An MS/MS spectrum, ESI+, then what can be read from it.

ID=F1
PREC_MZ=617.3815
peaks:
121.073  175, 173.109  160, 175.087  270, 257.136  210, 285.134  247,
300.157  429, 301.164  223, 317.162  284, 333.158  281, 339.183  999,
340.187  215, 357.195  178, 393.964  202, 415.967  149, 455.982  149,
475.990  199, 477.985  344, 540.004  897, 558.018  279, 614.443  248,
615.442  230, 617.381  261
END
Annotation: Not annotated. Retention time: 7.7 min.

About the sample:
Sample origin: Sarcophyton glaucum
Mass spectrometer: maXis
Study design: Soft coral Sarcophyton colonies were collected at many reef sites and extracted for untargeted LC-MS/MS metabolomics. The design allows comparison of chemistry between two species and between genetic clades of S. glaucum.
Latitude and longitude as deposited: 7.27 N, 134.53 E
Extract: dichloromethane-methanol (1:1)
Method: C18 reverse phase, ESI positive, maXis
Material: soft coral tissue, dried
Genotype: clade D
Dataset: Sarcophyton coral samples from Palau
Tags: coral
MassIVE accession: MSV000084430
